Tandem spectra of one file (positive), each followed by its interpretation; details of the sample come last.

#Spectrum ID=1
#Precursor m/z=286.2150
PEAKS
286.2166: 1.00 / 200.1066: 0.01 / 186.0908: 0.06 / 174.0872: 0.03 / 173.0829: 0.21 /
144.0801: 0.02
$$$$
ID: [M+H]+ of C19H27NO, probably HMNQ, CCCCCCCCCc1[nH]c2ccccc2c(=O)c1C. Retention 693 s.
Chance of each structure for C19H27NO [M+H]+: HMNQ, CCCCCCCCCc1[nH]c2ccccc2c(=O)c1C: 0.80 | something else: 0.20

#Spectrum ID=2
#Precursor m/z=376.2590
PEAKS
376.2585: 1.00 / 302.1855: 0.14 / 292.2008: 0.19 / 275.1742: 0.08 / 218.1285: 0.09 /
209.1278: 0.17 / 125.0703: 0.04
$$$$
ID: Tentatively CC(C)(C)C(=O)Nc1cc(NC(=O)C(C)(C)C)cc(NC(=O)C(C)(C)C)c1 (C21H33N3O3, [M+H]+). Retention 565 s.
Chance of each structure for C21H33N3O3 [M+H]+: CC(C)(C)C(=O)Nc1cc(NC(=O)C(C)(C)C)cc(NC(=O)C(C)(C)C)c1: 0.68 | something else: 0.32

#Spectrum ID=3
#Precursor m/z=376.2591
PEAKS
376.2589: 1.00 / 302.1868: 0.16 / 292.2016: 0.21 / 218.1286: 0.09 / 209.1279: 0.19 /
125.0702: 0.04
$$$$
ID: [M+H]+ of C21H33N3O3, probably CC(C)(C)C(=O)Nc1cc(NC(=O)C(C)(C)C)cc(NC(=O)C(C)(C)C)c1. Retention 579 s.
Chance of each structure for C21H33N3O3 [M+H]+: CC(C)(C)C(=O)Nc1cc(NC(=O)C(C)(C)C)cc(NC(=O)C(C)(C)C)c1: 0.72 | something else: 0.28

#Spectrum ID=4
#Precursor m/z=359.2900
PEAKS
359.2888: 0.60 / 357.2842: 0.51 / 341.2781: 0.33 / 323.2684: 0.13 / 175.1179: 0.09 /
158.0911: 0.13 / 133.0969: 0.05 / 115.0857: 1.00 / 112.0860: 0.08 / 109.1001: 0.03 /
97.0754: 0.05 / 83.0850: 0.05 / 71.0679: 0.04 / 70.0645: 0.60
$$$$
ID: Losses from the precursor: H2O to 341.2781, 2 H2O to 323.2684. [M+H]+ of C19H38N2O4; probably 3-hydroxytetradecanoyl ornithine, CCCCCCCCCCCC(O)CC(=O)NC(CCCN)C(=O)O or a near isomer. Likely class: Carboxylic acids and derivatives. Retention 543 s.
Chance of each structure for C19H38N2O4 [M+H]+: 3-hydroxytetradecanoyl ornithine, CCCCCCCCCCCC(O)CC(=O)NC(CCCN)C(=O)O: 0.87 | something else: 0.13

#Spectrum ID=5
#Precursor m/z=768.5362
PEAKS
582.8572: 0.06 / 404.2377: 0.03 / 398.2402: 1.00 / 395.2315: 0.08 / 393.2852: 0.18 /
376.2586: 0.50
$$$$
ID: Best ion formula, uncertain: C42H70N7O6+. This ion alone may not settle the call. Retention 572 s.

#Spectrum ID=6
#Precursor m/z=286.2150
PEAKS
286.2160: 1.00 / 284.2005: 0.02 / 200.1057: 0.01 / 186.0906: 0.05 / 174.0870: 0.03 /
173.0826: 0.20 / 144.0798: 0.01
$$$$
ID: [M+H]+ of C19H27NO, probably HMNQ, CCCCCCCCCc1[nH]c2ccccc2c(=O)c1C. Retention 691 s.
Chance of each structure for C19H27NO [M+H]+: HMNQ, CCCCCCCCCc1[nH]c2ccccc2c(=O)c1C: 0.81 | something else: 0.19

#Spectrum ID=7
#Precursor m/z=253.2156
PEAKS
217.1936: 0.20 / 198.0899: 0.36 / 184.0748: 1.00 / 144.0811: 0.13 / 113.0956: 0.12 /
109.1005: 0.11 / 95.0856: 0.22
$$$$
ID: Losses from the precursor: 2 H2O to 217.1936. Fragments with one fitting formula: 95.0856 C7H11+. Retention 550 s.

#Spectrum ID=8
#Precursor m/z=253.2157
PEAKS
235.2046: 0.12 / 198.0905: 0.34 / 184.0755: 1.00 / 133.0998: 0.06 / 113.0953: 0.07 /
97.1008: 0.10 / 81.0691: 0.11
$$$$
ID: Losses from the precursor: H2O to 235.2046. Fragments with one fitting formula: 97.1008 C7H13+. Retention 552 s.

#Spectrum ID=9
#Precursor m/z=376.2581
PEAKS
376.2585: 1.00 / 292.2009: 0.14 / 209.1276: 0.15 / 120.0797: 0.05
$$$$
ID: [M+H]+ of C21H33N3O3, probably CC(C)(C)C(=O)Nc1cc(NC(=O)C(C)(C)C)cc(NC(=O)C(C)(C)C)c1. Retention 565 s.
Chance of each structure for C21H33N3O3 [M+H]+: CC(C)(C)C(=O)Nc1cc(NC(=O)C(C)(C)C)cc(NC(=O)C(C)(C)C)c1: 0.78 | something else: 0.22

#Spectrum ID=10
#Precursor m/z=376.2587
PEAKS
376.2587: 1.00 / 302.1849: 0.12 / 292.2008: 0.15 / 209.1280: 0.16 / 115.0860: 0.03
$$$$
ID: Ion C21H34N3O3+, likely [M+H]+ of C21H33N3O3; structure open. Retention 582 s.
Chance of each structure for C21H33N3O3 [M+H]+: CC(C)(C)C(=O)Nc1cc(NC(=O)C(C)(C)C)cc(NC(=O)C(C)(C)C)c1: 0.45 | N-[3,5-bis(2-methylbutanoylamino)phenyl]-2-methylbutanamide, CCC(C)C(=O)Nc1cc(NC(=O)C(C)CC)cc(NC(=O)C(C)CC)c1: 0.07 | CC(C)(C)C(=O)Nc1ccc(NC(=O)C(C)(C)C)c(NC(=O)C(C)(C)C)c1: 0.04 | N-[3,5-bis(3-methylbutanoylamino)phenyl]-3-methylbutanamide, CC(C)CC(=O)Nc1cc(NC(=O)CC(C)C)cc(NC(=O)CC(C)C)c1: 0.04 | something else: 0.40

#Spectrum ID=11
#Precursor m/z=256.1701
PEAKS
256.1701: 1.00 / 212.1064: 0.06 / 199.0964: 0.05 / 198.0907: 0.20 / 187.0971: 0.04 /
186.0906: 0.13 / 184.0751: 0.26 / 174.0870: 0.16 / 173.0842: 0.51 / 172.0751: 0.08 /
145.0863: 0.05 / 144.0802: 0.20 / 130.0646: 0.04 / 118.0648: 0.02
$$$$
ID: Fragments with one fitting formula: 144.0802 C10H10N+, 130.0646 C9H8N+. Formula candidates: C17H22NO+ (score 0.55, explains 80%). The first would be C17H21NO as [M+H]+. Retention 557 s.

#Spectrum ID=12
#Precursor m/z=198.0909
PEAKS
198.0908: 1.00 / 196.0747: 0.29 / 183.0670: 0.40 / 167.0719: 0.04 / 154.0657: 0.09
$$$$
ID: Ion C13H12NO+, likely [M+H]+ of C13H11NO; structure open. Retention 559 s.

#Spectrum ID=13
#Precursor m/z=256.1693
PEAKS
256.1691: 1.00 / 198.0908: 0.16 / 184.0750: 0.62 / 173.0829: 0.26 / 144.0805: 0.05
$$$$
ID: Fragments with one fitting formula: 144.0805 C10H10N+. Formula candidates: C17H22NO+ (score 0.84, explains 100%). The first would be C17H21NO as [M+H]+. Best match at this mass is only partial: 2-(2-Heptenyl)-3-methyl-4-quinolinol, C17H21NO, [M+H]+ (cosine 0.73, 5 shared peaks). Retention 553 s.

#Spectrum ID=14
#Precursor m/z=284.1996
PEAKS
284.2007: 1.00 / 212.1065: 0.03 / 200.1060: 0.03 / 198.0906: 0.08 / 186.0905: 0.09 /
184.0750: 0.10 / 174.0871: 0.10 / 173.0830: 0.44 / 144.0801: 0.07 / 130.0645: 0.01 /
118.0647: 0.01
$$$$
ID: Tentatively 3-methyl-2-[(E)-non-2-enyl]-1H-quinolin-4-one, CCCCCCC=CCc1[nH]c2ccccc2c(=O)c1C (C19H25NO, [M+H]+). Retention 661 s.
Chance of each structure for C19H25NO [M+H]+: 3-methyl-2-[(E)-non-2-enyl]-1H-quinolin-4-one, CCCCCCC=CCc1[nH]c2ccccc2c(=O)c1C: 0.62 | 2-methyl-3-[(Z)-non-2-enyl]-1H-quinolin-4-one, CCCCCCC=CCc1c(C)[nH]c2ccccc2c1=O: 0.06 | something else: 0.32

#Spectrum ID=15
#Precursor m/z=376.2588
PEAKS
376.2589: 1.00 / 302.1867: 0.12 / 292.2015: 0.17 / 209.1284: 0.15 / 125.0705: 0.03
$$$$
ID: [M+H]+ of C21H33N3O3, probably CC(C)(C)C(=O)Nc1cc(NC(=O)C(C)(C)C)cc(NC(=O)C(C)(C)C)c1. Retention 581 s.
Chance of each structure for C21H33N3O3 [M+H]+: CC(C)(C)C(=O)Nc1cc(NC(=O)C(C)(C)C)cc(NC(=O)C(C)(C)C)c1: 0.72 | something else: 0.28

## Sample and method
Sample origin: Burkholderia ambifaria
Mass spectrometer: impact II
Extract: solid-phase extraction
Strain: HI4274
Time: 48 h
Medium: LB
Title: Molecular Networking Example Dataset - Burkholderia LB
Keywords: Burkholderia, ornibactin
